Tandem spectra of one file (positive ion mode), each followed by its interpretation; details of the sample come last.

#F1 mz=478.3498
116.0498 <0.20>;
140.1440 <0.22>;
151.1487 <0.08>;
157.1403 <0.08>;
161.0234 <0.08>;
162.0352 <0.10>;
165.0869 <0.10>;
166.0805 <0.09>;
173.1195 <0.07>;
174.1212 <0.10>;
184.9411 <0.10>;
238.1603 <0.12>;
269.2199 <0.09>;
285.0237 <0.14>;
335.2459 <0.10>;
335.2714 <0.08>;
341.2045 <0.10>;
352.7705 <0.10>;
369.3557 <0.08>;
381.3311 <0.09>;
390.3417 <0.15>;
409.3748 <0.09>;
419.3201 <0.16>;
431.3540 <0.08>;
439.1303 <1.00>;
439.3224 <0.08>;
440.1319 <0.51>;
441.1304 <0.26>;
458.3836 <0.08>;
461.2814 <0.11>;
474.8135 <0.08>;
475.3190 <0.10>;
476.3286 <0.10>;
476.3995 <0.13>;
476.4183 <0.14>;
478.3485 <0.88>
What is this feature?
Fragments with one fitting formula: 151.1487 C11H19+, 140.1440 C9H18N+. tR 731 s.

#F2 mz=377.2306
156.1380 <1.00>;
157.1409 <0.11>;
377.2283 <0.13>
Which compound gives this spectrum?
Formula candidates: C17H33N2O7+ 0.09. tR 733 s.

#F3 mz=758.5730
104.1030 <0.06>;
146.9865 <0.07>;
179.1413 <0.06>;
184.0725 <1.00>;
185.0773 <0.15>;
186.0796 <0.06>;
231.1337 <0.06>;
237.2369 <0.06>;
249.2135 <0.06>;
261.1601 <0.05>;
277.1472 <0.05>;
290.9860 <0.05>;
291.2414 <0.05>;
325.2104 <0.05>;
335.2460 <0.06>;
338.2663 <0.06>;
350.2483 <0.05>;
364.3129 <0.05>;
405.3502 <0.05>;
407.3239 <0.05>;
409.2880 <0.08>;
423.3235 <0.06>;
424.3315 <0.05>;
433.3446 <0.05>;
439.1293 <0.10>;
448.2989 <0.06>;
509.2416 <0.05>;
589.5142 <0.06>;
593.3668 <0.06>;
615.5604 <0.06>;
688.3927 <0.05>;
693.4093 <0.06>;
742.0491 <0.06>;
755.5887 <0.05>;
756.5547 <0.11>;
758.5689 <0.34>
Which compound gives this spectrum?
Ion C42H81NO8P+, likely [M+H]+ of C42H80NO8P; structure open. tR 739 s.
Fragment ions: m/z 179.1413 C12H19O+ | m/z 184.0725 C5H15NO4P+ | m/z 338.2663 C20H36NO3+ | m/z 423.3235 C22H48O5P+ | m/z 433.3446 C24H50O4P+ | m/z 758.5689 precursor

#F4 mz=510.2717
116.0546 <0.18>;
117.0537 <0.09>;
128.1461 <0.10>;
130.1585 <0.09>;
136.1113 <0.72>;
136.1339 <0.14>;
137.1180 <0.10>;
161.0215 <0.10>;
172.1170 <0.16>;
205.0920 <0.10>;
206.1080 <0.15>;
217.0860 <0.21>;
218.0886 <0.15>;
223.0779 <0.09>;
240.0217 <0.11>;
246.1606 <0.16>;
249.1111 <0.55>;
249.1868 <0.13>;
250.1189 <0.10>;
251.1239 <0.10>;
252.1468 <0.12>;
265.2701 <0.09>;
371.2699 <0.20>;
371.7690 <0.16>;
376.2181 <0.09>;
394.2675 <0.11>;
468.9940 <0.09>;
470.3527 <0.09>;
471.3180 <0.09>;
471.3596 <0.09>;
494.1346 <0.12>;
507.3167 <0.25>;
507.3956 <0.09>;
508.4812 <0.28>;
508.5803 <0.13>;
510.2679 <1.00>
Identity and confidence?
Fragments with one fitting formula: 130.1585 C8H20N+, 117.0537 C5H9O3+. tR 753 s.

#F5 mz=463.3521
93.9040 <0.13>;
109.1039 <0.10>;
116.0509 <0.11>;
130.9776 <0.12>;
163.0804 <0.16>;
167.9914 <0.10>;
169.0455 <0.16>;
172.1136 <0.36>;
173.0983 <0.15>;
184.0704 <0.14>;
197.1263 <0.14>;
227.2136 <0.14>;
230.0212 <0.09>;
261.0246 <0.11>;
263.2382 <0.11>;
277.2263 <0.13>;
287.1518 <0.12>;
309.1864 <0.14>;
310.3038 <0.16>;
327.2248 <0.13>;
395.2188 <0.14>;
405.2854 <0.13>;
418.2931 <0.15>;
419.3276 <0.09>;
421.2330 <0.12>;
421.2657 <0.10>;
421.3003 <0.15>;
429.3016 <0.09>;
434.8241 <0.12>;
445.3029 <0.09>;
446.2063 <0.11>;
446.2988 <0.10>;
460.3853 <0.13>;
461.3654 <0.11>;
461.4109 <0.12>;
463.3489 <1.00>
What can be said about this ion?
Losses from the precursor: C3H6 to 421.3003, C2H7N to 418.2931. tR 755 s.

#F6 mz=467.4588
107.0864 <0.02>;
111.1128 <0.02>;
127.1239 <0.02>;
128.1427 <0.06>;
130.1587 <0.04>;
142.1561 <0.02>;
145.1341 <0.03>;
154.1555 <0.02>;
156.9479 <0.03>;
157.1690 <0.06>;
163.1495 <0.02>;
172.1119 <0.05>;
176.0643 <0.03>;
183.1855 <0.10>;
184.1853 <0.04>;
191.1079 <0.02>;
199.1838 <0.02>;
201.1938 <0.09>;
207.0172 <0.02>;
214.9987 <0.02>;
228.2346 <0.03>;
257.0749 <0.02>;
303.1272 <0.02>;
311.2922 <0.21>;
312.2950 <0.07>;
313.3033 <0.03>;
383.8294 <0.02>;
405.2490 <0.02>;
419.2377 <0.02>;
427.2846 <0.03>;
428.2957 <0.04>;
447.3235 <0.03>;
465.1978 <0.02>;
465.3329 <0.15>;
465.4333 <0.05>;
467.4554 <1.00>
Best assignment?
Fragments with one fitting formula: 163.1495 C12H19+, 157.1690 C9H21N2+, 130.1587 C8H20N+, 128.1427 C8H18N+, 127.1239 C7H15N2+, 107.0864 C8H11+. tR 764 s.

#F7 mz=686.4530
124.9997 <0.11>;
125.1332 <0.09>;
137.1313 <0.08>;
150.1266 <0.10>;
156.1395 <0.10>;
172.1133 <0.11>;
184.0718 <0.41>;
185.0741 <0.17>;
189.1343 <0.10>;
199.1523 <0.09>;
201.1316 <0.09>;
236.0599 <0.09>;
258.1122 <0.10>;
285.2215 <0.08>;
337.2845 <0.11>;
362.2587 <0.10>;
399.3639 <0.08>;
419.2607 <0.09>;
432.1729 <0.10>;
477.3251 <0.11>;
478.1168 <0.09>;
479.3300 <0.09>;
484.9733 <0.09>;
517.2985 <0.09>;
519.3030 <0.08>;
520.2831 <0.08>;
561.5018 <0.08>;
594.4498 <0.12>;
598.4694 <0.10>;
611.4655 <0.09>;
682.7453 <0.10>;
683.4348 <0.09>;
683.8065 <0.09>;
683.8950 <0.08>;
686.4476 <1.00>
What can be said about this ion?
Fragments with one fitting formula: 156.1395 C9H18NO+, 125.1332 C9H17+. tR 775 s.

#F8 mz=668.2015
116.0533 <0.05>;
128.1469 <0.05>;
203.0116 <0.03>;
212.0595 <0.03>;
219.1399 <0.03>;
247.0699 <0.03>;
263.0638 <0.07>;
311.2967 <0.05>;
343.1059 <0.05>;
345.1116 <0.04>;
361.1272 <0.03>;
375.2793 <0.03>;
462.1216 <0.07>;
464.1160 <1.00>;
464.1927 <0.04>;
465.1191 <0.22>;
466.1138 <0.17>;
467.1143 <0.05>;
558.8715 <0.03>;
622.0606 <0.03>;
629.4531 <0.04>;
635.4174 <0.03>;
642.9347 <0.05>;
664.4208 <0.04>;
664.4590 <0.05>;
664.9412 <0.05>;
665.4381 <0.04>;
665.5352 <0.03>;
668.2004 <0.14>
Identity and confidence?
Formula candidates: C33H34NO14+ 0.26. tR 778 s.

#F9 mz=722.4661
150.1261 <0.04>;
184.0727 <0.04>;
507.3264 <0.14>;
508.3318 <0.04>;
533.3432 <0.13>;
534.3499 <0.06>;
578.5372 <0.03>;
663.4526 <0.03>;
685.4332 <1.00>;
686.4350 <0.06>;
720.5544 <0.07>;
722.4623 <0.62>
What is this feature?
Formula candidates: C43H64NO8+ 0.09. tR 804 s.

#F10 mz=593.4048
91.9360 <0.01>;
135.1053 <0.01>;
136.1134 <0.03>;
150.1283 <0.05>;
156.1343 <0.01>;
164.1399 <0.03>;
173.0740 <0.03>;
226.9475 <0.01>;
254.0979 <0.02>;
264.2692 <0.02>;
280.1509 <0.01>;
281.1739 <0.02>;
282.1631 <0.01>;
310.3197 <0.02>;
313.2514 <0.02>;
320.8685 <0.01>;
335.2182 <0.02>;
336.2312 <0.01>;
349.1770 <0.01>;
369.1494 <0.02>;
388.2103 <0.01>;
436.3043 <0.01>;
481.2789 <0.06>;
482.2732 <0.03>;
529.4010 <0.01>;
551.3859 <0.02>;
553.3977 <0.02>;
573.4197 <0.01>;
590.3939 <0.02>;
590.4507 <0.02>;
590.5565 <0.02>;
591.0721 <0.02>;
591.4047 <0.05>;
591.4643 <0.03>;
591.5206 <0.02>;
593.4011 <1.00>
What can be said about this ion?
Losses from the precursor: C2H2O to 551.3859. Fragments with one fitting formula: 150.1283 C10H16N+, 136.1134 C9H14N+. tR 809 s.

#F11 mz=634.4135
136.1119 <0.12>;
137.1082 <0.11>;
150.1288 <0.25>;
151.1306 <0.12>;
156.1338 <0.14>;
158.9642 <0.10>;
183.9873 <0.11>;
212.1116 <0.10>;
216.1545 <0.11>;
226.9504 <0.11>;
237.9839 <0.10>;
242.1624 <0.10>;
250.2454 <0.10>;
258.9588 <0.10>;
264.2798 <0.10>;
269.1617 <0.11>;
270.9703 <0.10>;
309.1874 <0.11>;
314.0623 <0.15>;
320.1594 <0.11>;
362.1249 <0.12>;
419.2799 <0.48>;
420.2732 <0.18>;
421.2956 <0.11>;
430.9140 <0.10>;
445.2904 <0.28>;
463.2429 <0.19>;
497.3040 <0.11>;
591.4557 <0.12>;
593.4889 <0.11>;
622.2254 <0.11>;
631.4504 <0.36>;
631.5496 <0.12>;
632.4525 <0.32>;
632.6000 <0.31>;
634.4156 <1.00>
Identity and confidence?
Fragments with one fitting formula: 150.1288 C10H16N+, 137.1082 C8H13N2+. tR 813 s.

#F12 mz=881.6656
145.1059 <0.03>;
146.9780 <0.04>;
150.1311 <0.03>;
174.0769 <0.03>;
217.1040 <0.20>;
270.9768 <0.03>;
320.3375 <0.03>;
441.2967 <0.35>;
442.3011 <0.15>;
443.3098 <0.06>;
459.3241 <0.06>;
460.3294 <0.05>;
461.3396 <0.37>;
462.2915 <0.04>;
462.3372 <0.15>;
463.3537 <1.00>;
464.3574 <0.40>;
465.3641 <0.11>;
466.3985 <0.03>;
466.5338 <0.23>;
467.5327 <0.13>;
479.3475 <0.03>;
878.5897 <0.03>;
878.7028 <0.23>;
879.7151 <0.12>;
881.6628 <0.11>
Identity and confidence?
Best ion formula, uncertain: C48H95N2NaO8P+. This ion alone may not settle the call. tR 817 s.
Fragment ions: m/z 466.5338 C32H68N+ | m/z 467.5327 C31H67N2+ | m/z 881.6628 precursor

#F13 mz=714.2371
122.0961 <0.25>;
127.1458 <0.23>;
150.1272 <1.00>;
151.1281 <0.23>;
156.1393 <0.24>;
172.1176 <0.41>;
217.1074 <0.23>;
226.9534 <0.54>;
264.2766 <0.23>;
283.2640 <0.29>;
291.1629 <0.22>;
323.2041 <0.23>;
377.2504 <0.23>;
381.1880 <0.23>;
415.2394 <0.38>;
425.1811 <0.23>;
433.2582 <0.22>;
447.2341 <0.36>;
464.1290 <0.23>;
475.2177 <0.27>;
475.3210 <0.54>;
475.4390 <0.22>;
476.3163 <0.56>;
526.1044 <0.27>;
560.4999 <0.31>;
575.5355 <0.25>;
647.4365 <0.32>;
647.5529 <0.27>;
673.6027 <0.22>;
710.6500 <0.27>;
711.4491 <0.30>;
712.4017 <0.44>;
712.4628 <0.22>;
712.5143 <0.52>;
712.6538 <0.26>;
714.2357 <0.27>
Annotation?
No annotation. tR 825 s.

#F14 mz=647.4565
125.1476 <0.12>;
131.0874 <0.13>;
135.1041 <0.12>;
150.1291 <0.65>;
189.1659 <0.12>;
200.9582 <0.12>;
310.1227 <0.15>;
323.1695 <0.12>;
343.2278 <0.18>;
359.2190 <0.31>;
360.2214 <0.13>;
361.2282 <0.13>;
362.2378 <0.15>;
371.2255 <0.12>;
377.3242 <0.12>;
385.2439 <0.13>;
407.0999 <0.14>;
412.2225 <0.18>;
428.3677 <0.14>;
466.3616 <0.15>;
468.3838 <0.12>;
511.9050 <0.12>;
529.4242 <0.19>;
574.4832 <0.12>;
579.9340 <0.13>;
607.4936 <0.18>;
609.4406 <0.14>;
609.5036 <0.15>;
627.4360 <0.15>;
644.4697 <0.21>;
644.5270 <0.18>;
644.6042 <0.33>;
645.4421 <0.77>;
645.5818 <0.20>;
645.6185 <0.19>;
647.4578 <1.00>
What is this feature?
Fragments with one fitting formula: 150.1291 C10H16N+. tR 831 s.

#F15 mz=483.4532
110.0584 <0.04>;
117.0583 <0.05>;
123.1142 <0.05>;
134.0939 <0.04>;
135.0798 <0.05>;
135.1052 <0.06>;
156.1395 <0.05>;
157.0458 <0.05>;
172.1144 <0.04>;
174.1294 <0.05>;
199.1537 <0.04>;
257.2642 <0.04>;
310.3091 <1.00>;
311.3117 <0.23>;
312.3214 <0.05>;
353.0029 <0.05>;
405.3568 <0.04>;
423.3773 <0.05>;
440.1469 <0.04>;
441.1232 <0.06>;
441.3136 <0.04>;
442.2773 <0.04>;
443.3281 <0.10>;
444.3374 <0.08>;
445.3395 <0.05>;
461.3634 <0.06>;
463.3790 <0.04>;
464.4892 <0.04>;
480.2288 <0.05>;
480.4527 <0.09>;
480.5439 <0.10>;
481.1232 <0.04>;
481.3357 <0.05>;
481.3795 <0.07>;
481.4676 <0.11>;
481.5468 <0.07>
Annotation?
Formula candidates: C29H59N2O3+ 0.12. tR 850 s.

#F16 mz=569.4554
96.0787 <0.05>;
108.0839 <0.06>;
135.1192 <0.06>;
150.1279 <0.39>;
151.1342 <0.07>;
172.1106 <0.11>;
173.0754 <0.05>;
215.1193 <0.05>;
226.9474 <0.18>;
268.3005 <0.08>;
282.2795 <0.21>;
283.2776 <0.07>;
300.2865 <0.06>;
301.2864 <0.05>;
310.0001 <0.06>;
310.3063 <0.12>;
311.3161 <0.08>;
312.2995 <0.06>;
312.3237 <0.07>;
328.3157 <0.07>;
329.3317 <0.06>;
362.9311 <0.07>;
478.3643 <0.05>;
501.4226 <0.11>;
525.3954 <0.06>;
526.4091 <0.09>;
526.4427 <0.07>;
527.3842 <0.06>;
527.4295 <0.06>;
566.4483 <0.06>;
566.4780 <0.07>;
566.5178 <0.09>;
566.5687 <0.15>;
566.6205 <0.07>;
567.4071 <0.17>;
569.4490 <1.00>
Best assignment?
Losses from the precursor: HNCO to 526.4427. Fragments with one fitting formula: 150.1279 C10H16N+. tR 857 s.

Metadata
Source given for the study: mixed oral bacterial isolates
Instrument: maXis
Preparation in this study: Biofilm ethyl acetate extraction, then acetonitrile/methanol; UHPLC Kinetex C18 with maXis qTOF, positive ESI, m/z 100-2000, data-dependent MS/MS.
Material: biofilm extract
Study: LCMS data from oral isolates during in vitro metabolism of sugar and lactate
